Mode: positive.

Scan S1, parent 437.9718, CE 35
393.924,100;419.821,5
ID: Reads as inorganic or metal-containing ion. This scan alone may not settle the call. (p = 0.78). Retention time: 616 s.

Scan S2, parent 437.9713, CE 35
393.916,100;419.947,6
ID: Reads as inorganic or metal-containing ion. (p = 0.65). Retention time: 624 s.

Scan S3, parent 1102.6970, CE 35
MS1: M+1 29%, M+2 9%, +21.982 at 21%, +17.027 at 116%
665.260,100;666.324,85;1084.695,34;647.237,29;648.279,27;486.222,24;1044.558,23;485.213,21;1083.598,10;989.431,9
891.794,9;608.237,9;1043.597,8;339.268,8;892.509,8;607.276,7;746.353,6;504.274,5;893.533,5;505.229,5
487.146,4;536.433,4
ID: Tentatively Aureobasidin A, CCC(C)C1NC(=O)C2CCCN2C(=O)C(Cc2ccccc2)N(C)C(=O)C(Cc2ccccc2)NC(=O)C(C(C)C)N(C)C(=O)C(C(C)CC)OC(=O)C(C(C)(C)O)N(C)C(=O)C(CC(C)C)NC(=O)C(C(C)C)N(C)C1=O or a related isomer (C60H92N8O11, [M+H]+). The selected precursor is its M+1 isotope peak. (p = 0.52). Retention time: 650 s.

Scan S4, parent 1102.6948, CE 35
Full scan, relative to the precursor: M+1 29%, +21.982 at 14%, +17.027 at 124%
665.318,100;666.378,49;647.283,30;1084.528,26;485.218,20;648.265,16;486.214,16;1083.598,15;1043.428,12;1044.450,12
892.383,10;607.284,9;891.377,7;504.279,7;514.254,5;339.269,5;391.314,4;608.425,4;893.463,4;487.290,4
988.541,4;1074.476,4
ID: Tentatively Aureobasidin A, CCC(C)C1NC(=O)C2CCCN2C(=O)C(Cc2ccccc2)N(C)C(=O)C(Cc2ccccc2)NC(=O)C(C(C)C)N(C)C(=O)C(C(C)CC)OC(=O)C(C(C)(C)O)N(C)C(=O)C(CC(C)C)NC(=O)C(C(C)C)N(C)C1=O or a related isomer (C60H92N8O11, [M+H]+). The selected precursor is its M+1 isotope peak. (p = 0.52). Retention time: 662 s.

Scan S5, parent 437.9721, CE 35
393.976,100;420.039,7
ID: Reads as inorganic or metal-containing ion. This scan alone may not settle the call. (p = 0.78). Retention time: 620 s.

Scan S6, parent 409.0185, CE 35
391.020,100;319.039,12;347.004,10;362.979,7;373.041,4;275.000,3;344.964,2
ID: Reads as inorganic or metal-containing ion. This scan alone may not settle the call. (p = 0.78). Retention time: 621 s.

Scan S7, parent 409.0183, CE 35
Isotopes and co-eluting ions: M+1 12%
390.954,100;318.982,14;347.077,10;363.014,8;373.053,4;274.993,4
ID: Reads as inorganic or metal-containing ion. This scan alone may not settle the call. (p = 0.78). Retention time: 620 s.

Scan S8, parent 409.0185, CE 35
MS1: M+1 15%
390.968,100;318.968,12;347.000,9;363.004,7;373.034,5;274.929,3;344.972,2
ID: Reads as inorganic or metal-containing ion. (p = 0.80). Retention time: 630 s.

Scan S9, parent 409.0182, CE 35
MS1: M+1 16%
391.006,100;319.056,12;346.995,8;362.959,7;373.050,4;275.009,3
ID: Reads as inorganic or metal-containing ion. This scan alone may not settle the call. (p = 0.78). Retention time: 627 s.

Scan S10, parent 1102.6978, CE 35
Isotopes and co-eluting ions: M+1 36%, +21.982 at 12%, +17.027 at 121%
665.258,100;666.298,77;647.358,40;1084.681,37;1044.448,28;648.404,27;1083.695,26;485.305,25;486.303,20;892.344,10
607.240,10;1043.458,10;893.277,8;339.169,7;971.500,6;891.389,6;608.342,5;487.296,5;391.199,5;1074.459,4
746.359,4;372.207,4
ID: Tentatively Aureobasidin A, CCC(C)C1NC(=O)C2CCCN2C(=O)C(Cc2ccccc2)N(C)C(=O)C(Cc2ccccc2)NC(=O)C(C(C)C)N(C)C(=O)C(C(C)CC)OC(=O)C(C(C)(C)O)N(C)C(=O)C(CC(C)C)NC(=O)C(C(C)C)N(C)C1=O or a related isomer (C60H92N8O11, [M+H]+). The selected precursor is its M+1 isotope peak. (p = 0.52). Retention time: 647 s.

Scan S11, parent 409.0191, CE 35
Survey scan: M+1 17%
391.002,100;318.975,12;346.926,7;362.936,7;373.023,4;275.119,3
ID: Reads as inorganic or metal-containing ion. This scan alone may not settle the call. (p = 0.78). Retention time: 628 s.

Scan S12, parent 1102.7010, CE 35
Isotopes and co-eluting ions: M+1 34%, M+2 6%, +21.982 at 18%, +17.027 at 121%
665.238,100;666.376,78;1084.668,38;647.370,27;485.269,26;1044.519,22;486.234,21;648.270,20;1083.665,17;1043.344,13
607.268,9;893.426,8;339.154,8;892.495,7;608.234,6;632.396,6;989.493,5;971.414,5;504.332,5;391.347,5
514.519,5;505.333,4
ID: Tentatively Aureobasidin A, CCC(C)C1NC(=O)C2CCCN2C(=O)C(Cc2ccccc2)N(C)C(=O)C(Cc2ccccc2)NC(=O)C(C(C)C)N(C)C(=O)C(C(C)CC)OC(=O)C(C(C)(C)O)N(C)C(=O)C(CC(C)C)NC(=O)C(C(C)C)N(C)C1=O or a related isomer (C60H92N8O11, [M+H]+). The selected precursor is its M+1 isotope peak. (p = 0.52). Retention time: 661 s.

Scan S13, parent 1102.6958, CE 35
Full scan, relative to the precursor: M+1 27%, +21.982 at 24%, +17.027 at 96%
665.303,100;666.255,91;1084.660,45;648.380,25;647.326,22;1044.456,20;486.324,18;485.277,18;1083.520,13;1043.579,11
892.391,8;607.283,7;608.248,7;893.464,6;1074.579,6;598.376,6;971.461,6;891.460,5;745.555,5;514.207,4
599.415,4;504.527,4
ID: Tentatively Aureobasidin A, CCC(C)C1NC(=O)C2CCCN2C(=O)C(Cc2ccccc2)N(C)C(=O)C(Cc2ccccc2)NC(=O)C(C(C)C)N(C)C(=O)C(C(C)CC)OC(=O)C(C(C)(C)O)N(C)C(=O)C(CC(C)C)NC(=O)C(C(C)C)N(C)C1=O or a related isomer (C60H92N8O11, [M+H]+). The selected precursor is its M+1 isotope peak. (p = 0.52). Retention time: 652 s.

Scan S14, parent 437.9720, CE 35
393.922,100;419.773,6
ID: Reads as inorganic or metal-containing ion. This scan alone may not settle the call. (p = 0.78). Retention time: 613 s.

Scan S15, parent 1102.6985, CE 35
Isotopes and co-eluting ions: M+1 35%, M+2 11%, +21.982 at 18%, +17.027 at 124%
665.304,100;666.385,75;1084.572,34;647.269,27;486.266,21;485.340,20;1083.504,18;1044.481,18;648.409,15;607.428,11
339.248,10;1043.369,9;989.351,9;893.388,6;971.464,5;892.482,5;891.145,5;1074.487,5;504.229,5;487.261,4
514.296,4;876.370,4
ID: Tentatively Aureobasidin A, CCC(C)C1NC(=O)C2CCCN2C(=O)C(Cc2ccccc2)N(C)C(=O)C(Cc2ccccc2)NC(=O)C(C(C)C)N(C)C(=O)C(C(C)CC)OC(=O)C(C(C)(C)O)N(C)C(=O)C(CC(C)C)NC(=O)C(C(C)C)N(C)C1=O or a related isomer (C60H92N8O11, [M+H]+). The selected precursor is its M+1 isotope peak. (p = 0.52). Retention time: 645 s.

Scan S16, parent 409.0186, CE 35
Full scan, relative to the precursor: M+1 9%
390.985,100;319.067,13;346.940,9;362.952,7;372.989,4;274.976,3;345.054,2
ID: Reads as inorganic or metal-containing ion. This scan alone may not settle the call. (p = 0.78). Retention time: 624 s.

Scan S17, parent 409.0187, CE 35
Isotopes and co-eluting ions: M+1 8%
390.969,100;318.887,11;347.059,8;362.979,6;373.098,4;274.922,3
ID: Reads as inorganic or metal-containing ion. This scan alone may not settle the call. (p = 0.78). Retention time: 616 s.

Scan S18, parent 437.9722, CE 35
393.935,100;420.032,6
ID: Reads as inorganic or metal-containing ion. This scan alone may not settle the call. (p = 0.78). Retention time: 615 s.

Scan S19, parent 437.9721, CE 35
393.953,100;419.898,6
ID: Reads as inorganic or metal-containing ion. This scan alone may not settle the call. (p = 0.78). Retention time: 622 s.

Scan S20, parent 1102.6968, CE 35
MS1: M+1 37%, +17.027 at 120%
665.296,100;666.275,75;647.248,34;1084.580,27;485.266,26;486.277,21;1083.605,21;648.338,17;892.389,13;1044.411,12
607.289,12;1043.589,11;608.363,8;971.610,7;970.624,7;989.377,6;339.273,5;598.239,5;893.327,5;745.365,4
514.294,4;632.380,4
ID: Tentatively Aureobasidin A, CCC(C)C1NC(=O)C2CCCN2C(=O)C(Cc2ccccc2)N(C)C(=O)C(Cc2ccccc2)NC(=O)C(C(C)C)N(C)C(=O)C(C(C)CC)OC(=O)C(C(C)(C)O)N(C)C(=O)C(CC(C)C)NC(=O)C(C(C)C)N(C)C1=O or a related isomer (C60H92N8O11, [M+H]+). The selected precursor is its M+1 isotope peak. (p = 0.52). Retention time: 665 s.

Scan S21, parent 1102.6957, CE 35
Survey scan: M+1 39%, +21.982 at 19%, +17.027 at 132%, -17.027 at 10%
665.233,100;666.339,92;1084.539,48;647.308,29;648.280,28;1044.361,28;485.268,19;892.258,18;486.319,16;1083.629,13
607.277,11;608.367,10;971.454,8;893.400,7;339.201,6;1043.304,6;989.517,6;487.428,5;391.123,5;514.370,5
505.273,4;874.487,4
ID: Tentatively Aureobasidin A, CCC(C)C1NC(=O)C2CCCN2C(=O)C(Cc2ccccc2)N(C)C(=O)C(Cc2ccccc2)NC(=O)C(C(C)C)N(C)C(=O)C(C(C)CC)OC(=O)C(C(C)(C)O)N(C)C(=O)C(CC(C)C)NC(=O)C(C(C)C)N(C)C1=O or a related isomer (C60H92N8O11, [M+H]+). The selected precursor is its M+1 isotope peak. (p = 0.52). Retention time: 659 s.

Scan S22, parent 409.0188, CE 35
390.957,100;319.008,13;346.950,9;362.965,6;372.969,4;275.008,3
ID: Reads as inorganic or metal-containing ion. This scan alone may not settle the call. (p = 0.78). Retention time: 614 s.

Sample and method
Organism listed for the study: Brassica oleracea var. capitata
Acquired on: LTQ-FT (Thermo Fisher Scientific)
Run details: tissue: leaf; cultivar: Satsukiou; organism: Brassica oleracea var. capitata
Dataset: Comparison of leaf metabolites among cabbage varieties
